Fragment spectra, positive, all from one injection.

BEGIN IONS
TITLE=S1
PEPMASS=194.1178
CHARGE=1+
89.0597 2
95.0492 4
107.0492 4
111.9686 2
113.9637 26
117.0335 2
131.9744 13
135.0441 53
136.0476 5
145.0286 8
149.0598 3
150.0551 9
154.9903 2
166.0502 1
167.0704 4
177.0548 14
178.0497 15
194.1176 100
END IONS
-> Ion C11H16NO2+, likely [M+H]+ of C11H15NO2; structure open. RT 5.4 min.

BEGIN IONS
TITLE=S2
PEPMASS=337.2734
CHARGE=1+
79.0544 10 C6H7+
81.0700 54 C6H9+
83.0856 21 C6H11+
91.0542 8 C7H7+
93.0699 16 C7H9+
95.0855 50 C7H11+
96.0888 4
97.0648 4 C6H9O+
97.1012 12 C7H13+
105.0700 7 C8H9+
107.0855 12 C8H11+
109.1012 25 C8H13+
119.0856 8 C9H11+
121.1011 13 C9H13+
123.1168 13 C9H15+
133.1012 9 C10H13+
135.1168 6 C10H15+
147.1170 8 C11H15+ (C10H22O3 lost)
149.1325 5 C11H17+ (C10H20O3 lost)
161.1347 5
263.2373 5 C18H31O+ (C3H6O2 lost)
337.2733 100 C21H37O3+ (precursor)
END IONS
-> Tentatively the lipid MG 18:2 (C21H38O4, [M+H-H2O]+). Confidence 0.58. RT 5.3 min.

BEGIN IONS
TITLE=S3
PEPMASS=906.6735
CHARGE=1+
87.0442 4 C4H7O2+
89.0606 3
97.0650 3
99.0804 6 C6H11O+
101.0962 5 C6H13O+
115.0755 17 C6H11O2+
117.0911 100 C6H13O2+
118.0959 6
157.1243 3
159.1399 2
175.1330 33 C9H19O3+
176.1366 3
233.1748 13 C12H25O4+
291.2161 3
447.3465 12 C28H47O4+
448.3506 3
END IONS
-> Likely CC(O)COC(C)COC(C)COC(C)COC(C)COC(C)COC(C)COC(C)COC(C)COC(C)COC(C)COC(C)COC(C)COC(C)COC(C)CO (C45H92O16, [M+NH4]+). Confidence 0.77. RT 5.3 min.
Candidates for C45H92O16 [M+NH4]+, with the chance of each: CC(O)COC(C)COC(C)COC(C)COC(C)COC(C)COC(C)COC(C)COC(C)COC(C)COC(C)COC(C)COC(C)COC(C)COC(C)CO (0.77); not listed (0.23)

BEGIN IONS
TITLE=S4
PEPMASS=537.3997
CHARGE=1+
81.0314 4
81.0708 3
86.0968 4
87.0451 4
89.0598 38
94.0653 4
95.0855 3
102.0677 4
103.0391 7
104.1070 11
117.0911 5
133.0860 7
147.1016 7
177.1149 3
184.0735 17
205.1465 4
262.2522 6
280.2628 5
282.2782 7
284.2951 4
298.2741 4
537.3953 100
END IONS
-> By mass alone: 147.1016 C7H15O3+, 133.0860 C6H13O3+, 117.0911 C6H13O2+, 104.1070 C5H14NO+, 103.0391 C4H7O3+, 95.0855 C7H11+, 94.0653 C6H8N+, 89.0598 C4H9O2+, 86.0968 C5H12N+. Commonly read as 133.0860 (polyethylene glycol unit), 104.1070 (choline), 89.0598 (polyethylene glycol unit), though other structures fit. No formula scored well. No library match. RT 5.3 min.

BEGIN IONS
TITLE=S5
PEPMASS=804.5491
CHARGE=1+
79.0543 3
81.0700 14 C6H9+
86.0965 41 C5H12N+
89.0599 3
93.0699 5 C7H9+
95.0855 11 C7H11+
107.0855 4
109.1012 6 C8H13+
133.1011 3
135.1185 3
146.9817 100 C2H5NaO4P+
184.0734 9
465.2365 4
599.5043 6 C39H67O4+
600.5035 3
621.4852 38
622.4893 18
623.4982 9
745.4764 19 C41H71NaO8P+ (C3H9N lost)
746.4818 11
747.4910 5 C41H73NaO8P+ (C3H7N lost)
804.5493 17 C44H80NNaO8P+ (precursor)
END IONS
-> Tentatively the lipid PC 36:4 (C44H80NO8P, [M+Na]+). Confidence 0.59. RT 5.3 min.

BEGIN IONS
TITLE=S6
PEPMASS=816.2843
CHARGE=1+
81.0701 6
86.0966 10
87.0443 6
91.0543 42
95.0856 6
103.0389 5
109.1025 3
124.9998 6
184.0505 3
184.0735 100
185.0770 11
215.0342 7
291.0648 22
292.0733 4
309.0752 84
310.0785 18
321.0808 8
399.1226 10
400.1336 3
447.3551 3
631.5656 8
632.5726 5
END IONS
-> By mass alone: 103.0389 C4H7O3+, 95.0856 C7H11+, 91.0543 C7H7+, 87.0443 C4H7O2+, 86.0966 C5H12N+, 81.0701 C6H9+. Commonly read as 91.0543 (benzyl or tropylium), though other structures fit. No formula scored well. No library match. RT 5.3 min.

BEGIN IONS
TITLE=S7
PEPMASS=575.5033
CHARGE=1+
79.0545 15 C6H7+
81.0701 94 C6H9+
83.0857 32 C6H11+
85.1013 26 C6H13+
91.0543 11 C7H7+
93.0700 20 C7H9+
95.0856 96 C7H11+
96.0888 8
97.1012 18 C7H13+
105.0699 7 C8H9+
107.0855 13 C8H11+
109.1012 46 C8H13+
119.0855 8 C9H11+
121.1012 13 C9H13+
123.1168 22 C9H15+
133.1011 9 C10H13+
135.1168 8 C10H15+
137.1326 10 C10H17+
239.2370 11 C16H31O+
263.2366 9 C18H31O+
447.3467 12 C28H47O4+ (C9H20 lost)
575.5036 100 C37H67O4+ (precursor)
END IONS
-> Tentative composition C37H67O4+. RT 5.4 min.

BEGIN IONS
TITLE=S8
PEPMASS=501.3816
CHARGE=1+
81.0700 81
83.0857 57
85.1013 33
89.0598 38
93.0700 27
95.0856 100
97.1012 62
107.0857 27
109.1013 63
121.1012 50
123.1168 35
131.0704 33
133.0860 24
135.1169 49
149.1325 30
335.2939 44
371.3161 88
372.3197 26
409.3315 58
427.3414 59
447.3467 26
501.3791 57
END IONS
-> By mass alone: 149.1325 C11H17+, 135.1169 C10H15+, 133.0860 C6H13O3+, 131.0704 C6H11O3+, 123.1168 C9H15+, 121.1012 C9H13+, 109.1013 C8H13+, 107.0857 C8H11+, 97.1012 C7H13+, 95.0856 C7H11+, 93.0700 C7H9+, 89.0598 C4H9O2+, 85.1013 C6H13+, 83.0857 C6H11+, 81.0700 C6H9+. Commonly read as 133.0860 (polyethylene glycol unit), 89.0598 (polyethylene glycol unit), though other structures fit. No formula scored well. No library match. RT 5.4 min.

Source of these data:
Organism or sample type: Zea mays
MS platform: Q-Exactive
Preparation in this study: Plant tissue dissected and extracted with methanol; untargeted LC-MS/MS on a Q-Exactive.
Extract: methanol
Treatment: untreated control
Material: corn plant tissue
Project: Corn-Bacillus Interaction V
Keywords: Metabolomics, LC-MS/MS, Corn, Plant Microbe interaction
